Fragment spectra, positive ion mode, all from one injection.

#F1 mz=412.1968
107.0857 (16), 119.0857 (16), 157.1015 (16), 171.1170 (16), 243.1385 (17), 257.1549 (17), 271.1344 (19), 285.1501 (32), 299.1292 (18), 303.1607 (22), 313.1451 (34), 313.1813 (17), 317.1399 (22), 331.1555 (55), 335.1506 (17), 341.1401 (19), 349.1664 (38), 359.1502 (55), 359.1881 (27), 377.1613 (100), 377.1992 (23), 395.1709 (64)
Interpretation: Likely formula C20H26O8 ([M+NH4]+, ion C20H30NO8+). tR 364 s.

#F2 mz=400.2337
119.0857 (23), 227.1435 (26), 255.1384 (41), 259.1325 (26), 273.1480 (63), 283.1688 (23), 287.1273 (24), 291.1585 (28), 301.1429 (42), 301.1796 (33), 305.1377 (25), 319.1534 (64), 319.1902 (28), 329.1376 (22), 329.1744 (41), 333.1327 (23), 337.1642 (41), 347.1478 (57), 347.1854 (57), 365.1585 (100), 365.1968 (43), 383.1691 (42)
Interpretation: Likely formula C20H30O7 ([M+NH4]+, ion C20H34NO7+). tR 371 s.
Peaks: 119.0857 C9H11+; 255.1384 C17H19O2+; 273.1480 C17H21O3+; 283.1688 C19H23O2+; 287.1273 C17H19O4+; 301.1429 C18H21O4+; 301.1796 C19H25O3+; 319.1534 C18H23O5+; 319.1902 C19H27O4+; 329.1744 C20H25O4+; 337.1642 C18H25O6+; 347.1854 C20H27O5+; 365.1968 C20H29O6+

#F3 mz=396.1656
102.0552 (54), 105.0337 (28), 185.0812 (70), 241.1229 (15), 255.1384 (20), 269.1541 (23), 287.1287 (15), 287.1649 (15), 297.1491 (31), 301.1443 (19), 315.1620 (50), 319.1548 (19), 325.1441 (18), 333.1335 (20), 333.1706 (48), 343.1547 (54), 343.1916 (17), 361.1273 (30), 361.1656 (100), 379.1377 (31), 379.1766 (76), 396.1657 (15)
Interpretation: Best ion formula, uncertain: C19H26NO8+. A better scan would help confirm this. tR 372 s.

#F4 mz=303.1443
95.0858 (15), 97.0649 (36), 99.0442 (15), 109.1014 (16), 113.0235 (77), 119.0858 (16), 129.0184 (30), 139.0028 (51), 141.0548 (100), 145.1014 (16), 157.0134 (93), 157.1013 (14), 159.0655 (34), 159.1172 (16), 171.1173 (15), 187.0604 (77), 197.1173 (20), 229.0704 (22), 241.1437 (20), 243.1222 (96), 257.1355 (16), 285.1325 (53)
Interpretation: Likely formula C14H22O7 ([M+H]+, ion C14H23O7+). tR 372 s.
Peaks: 95.0858 C7H11+; 97.0649 C6H9O+; 99.0442 C5H7O2+; 109.1014 C8H13+; 113.0235 C5H5O3+; 119.0858 C9H11+; 129.0184 C5H5O4+; 141.0548 C7H9O3+; 145.1014 C11H13+; 157.0134 C6H5O5+; 157.1013 C12H13+; 159.0655 C7H11O4+; 159.1172 C12H15+; 171.1173 C13H15+; 187.0604 C8H11O5+; 197.1173 C11H17O3+; 229.0704 C10H13O6+; 241.1437 C13H21O4+; 243.1222 C12H19O5+

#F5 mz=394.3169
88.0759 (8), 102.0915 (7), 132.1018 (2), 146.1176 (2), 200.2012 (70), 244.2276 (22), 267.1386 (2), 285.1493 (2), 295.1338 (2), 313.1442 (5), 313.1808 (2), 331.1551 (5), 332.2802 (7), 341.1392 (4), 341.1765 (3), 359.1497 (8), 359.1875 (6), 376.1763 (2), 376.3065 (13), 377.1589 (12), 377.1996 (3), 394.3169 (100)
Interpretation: Losses from the precursor: H2O to 376.3065. Candidate ion formulas, none certain: C20H44NO6+ (score 0.94, explains 50%). Assuming C20H44NO6+: fragments: 376.3065 C20H42NO5+, 332.2802 C18H38NO4+, 244.2276 C14H30NO2+, 200.2012 C12H26NO+, 102.0915 C5H12NO+, 88.0759 C4H10NO+. tR 373 s.

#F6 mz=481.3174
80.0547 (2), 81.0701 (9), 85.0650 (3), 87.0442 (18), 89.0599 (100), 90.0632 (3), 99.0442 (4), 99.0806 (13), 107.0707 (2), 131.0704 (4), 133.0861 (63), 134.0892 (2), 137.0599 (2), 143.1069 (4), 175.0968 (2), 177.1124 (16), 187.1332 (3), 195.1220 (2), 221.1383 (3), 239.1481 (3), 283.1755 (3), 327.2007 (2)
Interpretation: By mass alone: 133.0861 C6H13O3+, 99.0806 C6H11O+, 89.0599 C4H9O2+, 87.0442 C4H7O2+, 81.0701 C6H9+. Commonly read as 133.0861 (polyethylene glycol unit), 89.0599 (polyethylene glycol unit), though other structures fit. Candidate ion formulas, none certain: C27H45O7+ (score 0.37, explains 89%). tR 373 s.

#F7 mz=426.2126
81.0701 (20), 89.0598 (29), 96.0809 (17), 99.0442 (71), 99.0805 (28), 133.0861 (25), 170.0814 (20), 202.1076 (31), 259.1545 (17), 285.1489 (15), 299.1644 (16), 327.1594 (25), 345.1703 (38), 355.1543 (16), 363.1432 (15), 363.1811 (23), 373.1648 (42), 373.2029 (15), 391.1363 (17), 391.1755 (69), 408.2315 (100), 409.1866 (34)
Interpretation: Ion formula C21H32NO8+; adduct and structure open. tR 375 s.
Peaks: 81.0701 C6H9+; 89.0598 C4H9O2+; 99.0442 C5H7O2+; 99.0805 C6H11O+; 133.0861 C6H13O3+; 170.0814 C8H12NO3+; 202.1076 C9H16NO4+; 259.1545 C13H23O5+; 285.1489 C18H21O3+; 299.1644 C19H23O3+; 327.1594 C20H23O4+; 345.1703 C20H25O5+; 355.1543 C21H23O5+; 363.1432 C19H23O7+; 363.1811 C20H27O6+; 373.1648 C21H25O6+; 391.1755 C21H27O7+; 409.1866 C21H29O8+

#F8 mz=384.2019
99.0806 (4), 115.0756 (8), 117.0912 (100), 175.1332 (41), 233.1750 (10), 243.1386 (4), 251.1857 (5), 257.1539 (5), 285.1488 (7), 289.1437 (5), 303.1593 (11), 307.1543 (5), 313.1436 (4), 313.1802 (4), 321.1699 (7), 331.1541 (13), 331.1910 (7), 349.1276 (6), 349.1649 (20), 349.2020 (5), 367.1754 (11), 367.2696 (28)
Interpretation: Likely formula C19H26O7 ([M+NH4]+, ion C19H30NO7+). tR 381 s.
Peaks: 99.0806 C6H11O+; 115.0756 C6H11O2+; 117.0912 C6H13O2+; 175.1332 C9H19O3+; 233.1750 C12H25O4+; 243.1386 C16H19O2+; 257.1539 C17H21O2+; 285.1488 C18H21O3+; 289.1437 C17H21O4+; 303.1593 C18H23O4+; 307.1543 C17H23O5+; 313.1436 C19H21O4+; 321.1699 C18H25O5+; 331.1541 C19H23O5+; 349.1649 C19H25O6+; 367.1754 C19H27O7+

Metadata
Source given for the study: environmental samples
Instrument: Q Exactive
Study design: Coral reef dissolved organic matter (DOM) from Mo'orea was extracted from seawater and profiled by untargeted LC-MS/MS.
Material: seawater DOM (PPL extract)
Method: Q Exactive LC-MS/MS, PPL extract
Setting: coral reef, Mo'orea
Dataset: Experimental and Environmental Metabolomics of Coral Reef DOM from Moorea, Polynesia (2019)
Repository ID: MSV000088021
